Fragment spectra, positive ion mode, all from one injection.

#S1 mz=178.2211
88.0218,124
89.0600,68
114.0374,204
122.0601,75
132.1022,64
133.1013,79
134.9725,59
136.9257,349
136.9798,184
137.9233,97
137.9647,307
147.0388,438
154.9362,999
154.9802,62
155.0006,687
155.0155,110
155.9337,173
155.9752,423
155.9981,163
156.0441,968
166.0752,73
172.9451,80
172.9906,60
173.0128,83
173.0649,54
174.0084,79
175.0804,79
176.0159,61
No confident formula. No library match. Collision energy 10.

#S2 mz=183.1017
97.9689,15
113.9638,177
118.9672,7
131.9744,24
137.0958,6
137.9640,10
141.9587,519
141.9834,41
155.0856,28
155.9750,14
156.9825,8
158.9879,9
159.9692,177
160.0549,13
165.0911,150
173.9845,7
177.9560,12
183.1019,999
Best ion formula, uncertain: C10H15O3+. The call may need more than this one scan. Collision energy 10.

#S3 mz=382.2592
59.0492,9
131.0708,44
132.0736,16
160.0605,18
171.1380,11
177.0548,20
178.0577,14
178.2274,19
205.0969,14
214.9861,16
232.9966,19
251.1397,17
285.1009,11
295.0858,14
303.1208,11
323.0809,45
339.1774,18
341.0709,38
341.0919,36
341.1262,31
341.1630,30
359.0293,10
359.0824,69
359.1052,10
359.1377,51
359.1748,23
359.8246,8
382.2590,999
Best ion formula, uncertain: C21H36NO5+. A better scan would help confirm this. Collision energy 10.

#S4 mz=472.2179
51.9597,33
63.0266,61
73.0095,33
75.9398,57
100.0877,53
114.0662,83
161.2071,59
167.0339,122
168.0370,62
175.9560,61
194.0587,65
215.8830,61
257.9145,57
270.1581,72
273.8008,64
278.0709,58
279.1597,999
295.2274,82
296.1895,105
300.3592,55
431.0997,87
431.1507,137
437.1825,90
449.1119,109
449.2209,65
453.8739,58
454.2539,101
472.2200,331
Best ion formula, uncertain: C22H34NO10+. (p = 0.59). Collision energy 10.
Peak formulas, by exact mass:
- 167.0339 = C8H7O4+
- 279.1597 = C16H23O4+
- 295.2274 = C18H31O3+
- 437.1825 = C22H29O9+ loss of H2O + NH3
- 472.2200 = C22H34NO10+ precursor

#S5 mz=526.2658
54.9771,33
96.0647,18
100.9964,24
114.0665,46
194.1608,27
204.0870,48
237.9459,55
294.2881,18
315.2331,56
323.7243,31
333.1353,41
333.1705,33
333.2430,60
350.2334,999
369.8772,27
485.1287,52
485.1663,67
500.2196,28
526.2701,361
Best ion formula, uncertain: C26H40NO10+. A better scan would help confirm this. (p = 0.87). Collision energy 10.
Peak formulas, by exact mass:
- 204.0870 = C8H14NO5+
- 315.2331 = C21H31O2+
- 333.2430 = C21H33O3+
- 350.2334 = C20H32NO4+
- 526.2701 = C26H40NO10+ precursor

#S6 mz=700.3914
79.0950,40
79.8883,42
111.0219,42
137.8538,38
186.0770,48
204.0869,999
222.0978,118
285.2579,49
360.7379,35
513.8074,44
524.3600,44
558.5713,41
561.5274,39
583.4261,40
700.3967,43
C35H58NO13+; most likely C35H57NO13 as [M+H]+. No structure assigned. (p = 0.78). Collision energy 10.
Peak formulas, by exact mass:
- 186.0770 = C8H12NO4+
- 204.0869 = C8H14NO5+
- 222.0978 = C8H16NO6+
- 285.2579 = C21H33+
- 524.3600 = C29H50NO7+
- 700.3967 = C35H58NO13+ precursor

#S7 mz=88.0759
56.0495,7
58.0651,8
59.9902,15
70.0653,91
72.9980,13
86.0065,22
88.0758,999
C4H10NO+; most likely C4H9NO as [M+H]+. No structure assigned. A better scan would help confirm this. (p = 0.86). Collision energy 15.
Candidates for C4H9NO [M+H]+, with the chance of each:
- 2-(1-Aziridinyl)ethanol, OCCN1CC1 23%
- (1-methylaziridin-2-yl)methanol, CN1CC1CO 6%
- 1-(methylamino)prop-2-en-1-ol, C=CC(O)NC 5%
- something else 66%
Peak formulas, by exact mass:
- 56.0495 = C3H6N+ loss of CH4O
- 58.0651 = C3H8N+ loss of CH2O
- 70.0653 = C4H8N+ loss of H2O
- 88.0758 = C4H10NO+ precursor

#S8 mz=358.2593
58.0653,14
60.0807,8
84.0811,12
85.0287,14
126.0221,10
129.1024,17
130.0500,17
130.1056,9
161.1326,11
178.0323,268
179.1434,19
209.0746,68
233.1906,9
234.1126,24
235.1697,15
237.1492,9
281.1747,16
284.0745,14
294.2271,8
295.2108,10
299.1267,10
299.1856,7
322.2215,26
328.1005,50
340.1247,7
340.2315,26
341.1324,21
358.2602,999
Best ion formula, uncertain: C19H36NO5+. A better scan would help confirm this. Collision energy 15.

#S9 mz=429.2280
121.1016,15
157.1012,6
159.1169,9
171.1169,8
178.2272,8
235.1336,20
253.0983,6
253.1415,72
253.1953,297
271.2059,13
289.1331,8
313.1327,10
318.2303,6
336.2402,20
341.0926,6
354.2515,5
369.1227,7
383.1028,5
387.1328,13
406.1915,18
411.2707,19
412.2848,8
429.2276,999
Best ion formula, uncertain: C25H33O6+. A better scan would help confirm this. (p = 0.83). Collision energy 15.
Peak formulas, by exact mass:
- 121.1016 = C9H13+
- 235.1336 = C14H19O3+
- 253.1953 = C19H25+
- 271.2059 = C19H27O+
- 429.2276 = C25H33O6+ precursor

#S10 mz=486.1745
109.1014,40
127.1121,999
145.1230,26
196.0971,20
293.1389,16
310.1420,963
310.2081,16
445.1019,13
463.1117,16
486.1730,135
Best ion formula, uncertain: C23H29NNaO9+. This ion alone may not settle the call. (p = 0.71). Collision energy 15.
Peak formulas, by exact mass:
- 109.1014 = C8H13+
- 127.1121 = C8H15O+
- 310.1420 = C17H21NNaO3+
- 486.1730 = C23H29NNaO9+ precursor

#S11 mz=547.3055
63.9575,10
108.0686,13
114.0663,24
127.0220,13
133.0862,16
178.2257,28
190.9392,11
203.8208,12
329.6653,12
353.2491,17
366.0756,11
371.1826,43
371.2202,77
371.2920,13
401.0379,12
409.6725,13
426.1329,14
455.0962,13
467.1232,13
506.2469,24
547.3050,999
By mass alone: 133.0862 C6H13O3+, 114.0663 C4H8N3O+. Possible markers: 133.0862 (polyethylene glycol unit). No confident formula. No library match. Collision energy 15.

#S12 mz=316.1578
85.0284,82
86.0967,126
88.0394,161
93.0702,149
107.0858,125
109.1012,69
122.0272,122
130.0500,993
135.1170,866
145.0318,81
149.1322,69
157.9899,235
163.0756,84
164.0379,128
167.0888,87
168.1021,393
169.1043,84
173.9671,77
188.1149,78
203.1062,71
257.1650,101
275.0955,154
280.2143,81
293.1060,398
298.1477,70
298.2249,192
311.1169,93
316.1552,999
By mass alone: 168.1021 C9H14NO2+, 135.1170 C10H15+, 130.0500 C5H8NO3+, 109.1012 C8H13+, 107.0858 C8H11+, 93.0702 C7H9+, 88.0394 C3H6NO2+, 86.0967 C5H12N+, 85.0284 C4H5O2+. No confident formula. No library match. Collision energy 20.

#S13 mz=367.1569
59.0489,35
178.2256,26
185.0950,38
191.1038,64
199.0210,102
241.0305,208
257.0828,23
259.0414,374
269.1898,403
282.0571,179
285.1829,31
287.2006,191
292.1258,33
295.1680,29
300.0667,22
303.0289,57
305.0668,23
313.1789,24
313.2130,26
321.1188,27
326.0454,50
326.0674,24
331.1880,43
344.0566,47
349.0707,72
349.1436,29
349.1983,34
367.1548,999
Mass differences fit SO3 to 287.2006. By mass alone: 59.0489 C3H7O+. No confident formula. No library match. Collision energy 20.

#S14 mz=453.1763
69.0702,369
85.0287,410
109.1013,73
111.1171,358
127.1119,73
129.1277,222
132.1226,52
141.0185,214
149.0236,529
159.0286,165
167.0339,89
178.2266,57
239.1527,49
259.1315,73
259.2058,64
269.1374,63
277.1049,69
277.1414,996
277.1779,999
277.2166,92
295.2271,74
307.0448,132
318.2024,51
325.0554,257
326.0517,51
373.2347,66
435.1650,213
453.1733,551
Mass differences fit H2O to 435.1650. By mass alone: 141.0185 C6H5O4+, 129.1277 C8H17O+, 127.1119 C8H15O+, 111.1171 C8H15+, 109.1013 C8H13+, 85.0287 C4H5O2+, 69.0702 C5H9+. No confident formula. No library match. Collision energy 20.

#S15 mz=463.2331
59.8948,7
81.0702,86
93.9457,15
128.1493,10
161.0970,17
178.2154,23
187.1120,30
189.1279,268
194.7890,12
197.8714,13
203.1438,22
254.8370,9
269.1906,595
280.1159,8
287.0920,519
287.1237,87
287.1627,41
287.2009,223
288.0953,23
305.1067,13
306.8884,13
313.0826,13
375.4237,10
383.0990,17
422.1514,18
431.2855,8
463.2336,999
C25H35O8+; most likely C25H34O8 as [M+H]+. No structure assigned. (p = 0.79). Collision energy 20.
Peak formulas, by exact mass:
- 81.0702 = C6H9+
- 187.1120 = C13H15O+
- 189.1279 = C13H17O+
- 269.1906 = C19H25O+
- 287.0920 = C16H15O5+
- 287.2009 = C19H27O2+
- 463.2336 = C25H35O8+ precursor

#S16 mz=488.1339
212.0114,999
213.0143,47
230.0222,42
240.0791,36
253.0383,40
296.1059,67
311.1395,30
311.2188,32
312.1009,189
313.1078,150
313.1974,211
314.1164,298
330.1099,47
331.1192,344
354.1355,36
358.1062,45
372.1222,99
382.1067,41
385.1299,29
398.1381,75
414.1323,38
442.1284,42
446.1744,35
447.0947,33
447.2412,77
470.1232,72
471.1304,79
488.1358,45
Mass differences fit C6H8O6 to 312.1009. No confident formula. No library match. Collision energy 20.

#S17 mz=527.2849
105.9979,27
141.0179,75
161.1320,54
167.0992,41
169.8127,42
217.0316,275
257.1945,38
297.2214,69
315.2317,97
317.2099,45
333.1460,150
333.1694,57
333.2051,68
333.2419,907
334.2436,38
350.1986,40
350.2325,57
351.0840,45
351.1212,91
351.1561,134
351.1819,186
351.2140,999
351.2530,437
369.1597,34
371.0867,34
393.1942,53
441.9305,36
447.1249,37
C27H43O10+; most likely C27H42O10 as [M+H]+. No structure assigned. Collision energy 20.

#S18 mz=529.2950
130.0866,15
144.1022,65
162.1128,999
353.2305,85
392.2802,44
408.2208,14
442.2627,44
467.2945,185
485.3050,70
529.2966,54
Ranked ion formulas (unconfirmed): C26H45N2O7S+, score 0.77. Under C26H45N2O7S+: peaks explained: 485.3050 C25H45N2O5S+, 467.2945 C25H43N2O4S+, 442.2627 C23H40NO5S+, 392.2802 C23H38NO4+, 353.2305 C24H33S+, 162.1128 C7H16NO3+, 144.1022 C7H14NO2+. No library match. Collision energy 20.

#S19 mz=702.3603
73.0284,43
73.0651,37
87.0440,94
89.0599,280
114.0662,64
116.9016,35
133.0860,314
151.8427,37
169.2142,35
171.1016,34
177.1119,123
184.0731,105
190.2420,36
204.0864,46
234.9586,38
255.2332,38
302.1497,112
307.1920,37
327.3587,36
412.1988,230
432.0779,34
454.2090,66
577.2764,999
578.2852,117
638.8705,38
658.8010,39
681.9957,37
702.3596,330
By mass alone: 133.0860 C6H13O3+, 114.0662 C4H8N3O+, 89.0599 C4H9O2+, 87.0440 C4H7O2+. Possible markers: 133.0860 (polyethylene glycol unit), 89.0599 (polyethylene glycol unit). Ranked ion formulas (unconfirmed): C36H52N3O11+, score 0.17. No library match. Collision energy 20.

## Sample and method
Organism listed for the study: Homo sapiens
Project: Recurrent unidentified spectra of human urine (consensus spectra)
